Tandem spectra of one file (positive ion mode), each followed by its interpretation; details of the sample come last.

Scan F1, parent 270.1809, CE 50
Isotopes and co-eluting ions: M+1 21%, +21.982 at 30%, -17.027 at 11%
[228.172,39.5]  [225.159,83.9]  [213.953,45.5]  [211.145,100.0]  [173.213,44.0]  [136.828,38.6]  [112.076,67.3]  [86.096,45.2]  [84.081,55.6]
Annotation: Tentative composition C13H24N3O3+. Estimated probability 0.58. Eluted at 1074 s.
Fragment ions: 225.159 C12H21N2O2+ (CH3NO lost); 211.145 C11H19N2O2+ (C2H5NO lost); 112.076 C6H10NO+; 86.096 C5H12N+; 84.081 C5H10N+

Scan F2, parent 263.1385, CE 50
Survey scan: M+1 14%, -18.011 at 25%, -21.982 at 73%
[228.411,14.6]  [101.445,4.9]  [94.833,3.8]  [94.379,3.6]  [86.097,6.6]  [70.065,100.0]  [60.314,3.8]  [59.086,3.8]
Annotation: C14H19N2O3+; most likely C14H18N2O3 as [M+H]+. No structure assigned. Estimated probability 0.79. Eluted at 1076 s.
Fragment ions: 86.097 C5H12N+; 70.065 C4H8N+
Chance of each structure for C14H18N2O3 [M+H]+: Prolylyphenylalanine, O=C(O)C(Cc1ccccc1)NC(=O)C1CCCN1: 0.29; not listed: 0.71

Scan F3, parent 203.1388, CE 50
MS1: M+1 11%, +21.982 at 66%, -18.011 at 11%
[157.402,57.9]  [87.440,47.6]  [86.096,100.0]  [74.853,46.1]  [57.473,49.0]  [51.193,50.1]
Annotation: Composition C9H19N2O3+; not identified further. This scan alone may not settle the call. Much of the strong signal is not assigned to this ion. Eluted at 1075 s.

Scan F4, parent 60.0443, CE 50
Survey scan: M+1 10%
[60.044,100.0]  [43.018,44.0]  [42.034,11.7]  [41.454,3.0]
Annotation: [M+H]+ of C2H5NO, probably Acetamide, CC(N)=O. Class: Carboximidic acids and derivatives. Estimated probability 0.81. Eluted at 1071 s.
Fragment ions: 60.044 C2H6NO+ precursor; 43.018 C2H3O+ (NH3 lost); 42.034 C2H4N+ (H2O lost)
Chance of each structure for C2H5NO [M+H]+: Acetamide, CC(N)=O: 0.81; not listed: 0.19

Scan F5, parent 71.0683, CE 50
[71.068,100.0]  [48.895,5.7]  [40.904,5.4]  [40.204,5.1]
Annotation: Composition C4H8N+; not identified further. What was isolated is the M+1 isotope of that ion. Eluted at 1072 s.

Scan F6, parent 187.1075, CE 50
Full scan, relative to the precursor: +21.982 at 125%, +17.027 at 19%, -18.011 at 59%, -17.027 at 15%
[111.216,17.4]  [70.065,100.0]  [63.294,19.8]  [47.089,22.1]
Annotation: C8H15N2O3+; most likely C8H14N2O3 as [M+H]+. No structure assigned. This scan alone may not settle the call. Estimated probability 0.72. Eluted at 1073 s.
Fragment ions: 70.065 C4H8N+
Chance of each structure for C8H14N2O3 [M+H]+: Alanyl-proline, CC(N)C(=O)N1CCCC1C(=O)O: 0.11; Methyl prolylglycinate, COC(=O)CNC(=O)C1CCCN1: 0.06; not listed: 0.83

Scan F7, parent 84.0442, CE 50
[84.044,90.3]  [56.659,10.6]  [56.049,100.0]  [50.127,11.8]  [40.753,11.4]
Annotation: Composition C4H6NO+; not identified further. This scan alone may not settle the call. Estimated probability 0.98. The spectrum may be mixed. Eluted at 1074 s.
Fragment ions: 84.044 C4H6NO+ precursor; 56.049 C3H6N+ (CO lost)

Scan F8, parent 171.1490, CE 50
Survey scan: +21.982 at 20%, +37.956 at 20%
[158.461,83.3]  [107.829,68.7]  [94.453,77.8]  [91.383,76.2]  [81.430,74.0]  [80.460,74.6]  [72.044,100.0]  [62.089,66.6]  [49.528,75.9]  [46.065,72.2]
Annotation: C9H19N2O+; most likely C9H18N2O as [M+H]+. No structure assigned. Much of the strong signal is not assigned to this ion. Eluted at 1072 s.

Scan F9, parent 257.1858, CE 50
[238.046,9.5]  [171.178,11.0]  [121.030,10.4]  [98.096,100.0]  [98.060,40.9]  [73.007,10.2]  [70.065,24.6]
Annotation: Tentative composition C13H25N2O3+. Estimated probability 0.83. The spectrum may be mixed. Eluted at 1072 s.
Fragment ions: 98.096 C6H12N+; 98.060 C5H8NO+; 70.065 C4H8N+

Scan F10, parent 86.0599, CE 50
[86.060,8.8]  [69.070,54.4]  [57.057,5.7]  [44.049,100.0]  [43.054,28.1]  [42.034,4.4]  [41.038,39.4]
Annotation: C4H8NO+; most likely C4H7NO as [M+H]+. No structure assigned. Estimated probability 0.89. The spectrum may be mixed. Eluted at 1072 s.
Fragment ions: 86.060 C4H8NO+ precursor; 44.049 C2H6N+ (C2H2O lost); 43.054 C3H7+ (HNCO lost); 42.034 C2H4N+ (C2H4O lost); 41.038 C3H5+ (CH3NO lost)
Chance of each structure for C4H7NO [M+H]+: pyrrolidin-3-one, O=C1CCNC1: 0.10; 2-methylazetidin-3-one, CC1NCC1=O: 0.03; not listed: 0.87

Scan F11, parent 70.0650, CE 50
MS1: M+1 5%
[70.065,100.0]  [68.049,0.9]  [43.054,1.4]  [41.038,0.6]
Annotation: Composition C4H8N+; not identified further. Estimated probability 0.99. Eluted at 1071 s.
Fragment ions: 70.065 C4H8N+ precursor; 43.054 C3H7+ (HCN lost); 41.038 C3H5+ (CH3N lost)

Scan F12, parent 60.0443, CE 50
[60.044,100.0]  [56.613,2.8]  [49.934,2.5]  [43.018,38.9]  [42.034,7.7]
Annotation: [M+H]+ of C2H5NO, probably Acetamide, CC(N)=O. Class: Carboximidic acids and derivatives. Estimated probability 0.81. Eluted at 1077 s.
Fragment ions: 60.044 C2H6NO+ precursor; 43.018 C2H3O+ (NH3 lost); 42.034 C2H4N+ (H2O lost)
Chance of each structure for C2H5NO [M+H]+: Acetamide, CC(N)=O: 0.81; not listed: 0.19

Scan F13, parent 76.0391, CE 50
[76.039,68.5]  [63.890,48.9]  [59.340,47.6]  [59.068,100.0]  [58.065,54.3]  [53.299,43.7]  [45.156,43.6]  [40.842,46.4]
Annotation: Tentative composition C2H6NO2+. Much of the strong signal is not assigned to this ion. Eluted at 1077 s.

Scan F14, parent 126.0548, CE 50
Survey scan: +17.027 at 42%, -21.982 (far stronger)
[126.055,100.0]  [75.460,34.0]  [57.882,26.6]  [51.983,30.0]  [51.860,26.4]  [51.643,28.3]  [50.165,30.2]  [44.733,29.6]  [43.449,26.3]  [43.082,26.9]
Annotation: Composition C6H8NO2+; not identified further. This scan alone may not settle the call. Much of the strong signal is not assigned to this ion. Eluted at 1076 s.

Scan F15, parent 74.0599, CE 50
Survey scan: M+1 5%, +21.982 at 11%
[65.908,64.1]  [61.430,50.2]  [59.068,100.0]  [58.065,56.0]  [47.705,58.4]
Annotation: Tentative composition C3H8NO+. Much of the strong signal is not assigned to this ion. Eluted at 1072 s.

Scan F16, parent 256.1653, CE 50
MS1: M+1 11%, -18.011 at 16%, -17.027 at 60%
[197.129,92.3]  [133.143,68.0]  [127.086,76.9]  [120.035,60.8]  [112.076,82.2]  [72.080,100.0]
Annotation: Composition C12H22N3O3+; not identified further. Class: Carboxylic acids and derivatives. This scan alone may not settle the call. Estimated probability 0.97. Eluted at 1076 s.
Fragment ions: 197.129 C10H17N2O2+ (C2H5NO lost); 127.086 C6H11N2O+; 112.076 C6H10NO+; 72.080 C4H10N+

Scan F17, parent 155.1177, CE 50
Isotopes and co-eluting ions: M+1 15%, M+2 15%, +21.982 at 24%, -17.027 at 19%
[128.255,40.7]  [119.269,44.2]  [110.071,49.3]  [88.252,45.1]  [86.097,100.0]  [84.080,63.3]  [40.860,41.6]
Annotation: Composition C8H15N2O+; not identified further. Eluted at 1075 s.

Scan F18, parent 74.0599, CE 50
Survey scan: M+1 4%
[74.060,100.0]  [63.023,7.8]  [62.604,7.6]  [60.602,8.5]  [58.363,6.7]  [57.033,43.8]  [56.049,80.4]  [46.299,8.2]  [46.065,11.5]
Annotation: C3H8NO+; most likely C3H7NO as [M+H]+. No structure assigned. Estimated probability 0.89. Eluted at 1077 s.
Fragment ions: 74.060 C3H8NO+ precursor; 57.033 C3H5O+ (NH3 lost); 56.049 C3H6N+ (H2O lost); 46.065 C2H8N+ (CO lost)
Chance of each structure for C3H7NO [M+H]+: Aminoacetone, CC(=O)CN: 0.39; Propanamide, CCC(N)=O: 0.09; 2-aminoprop-2-en-1-ol, C=C(N)CO: 0.03; not listed: 0.49

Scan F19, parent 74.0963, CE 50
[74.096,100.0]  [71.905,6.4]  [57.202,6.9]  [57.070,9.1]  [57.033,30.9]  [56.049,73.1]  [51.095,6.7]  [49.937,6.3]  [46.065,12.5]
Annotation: C4H12N+; most likely C4H11N as [M+H]+. No structure assigned. The spectrum may be mixed. Eluted at 1071 s.

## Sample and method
Sample origin: Escherichia coli
MS platform: Thermo Orbitrap Exploris 240
Dose: 4x MIC
Strain: clinical isolate
Material: culture supernatant
Time: 4 h
Data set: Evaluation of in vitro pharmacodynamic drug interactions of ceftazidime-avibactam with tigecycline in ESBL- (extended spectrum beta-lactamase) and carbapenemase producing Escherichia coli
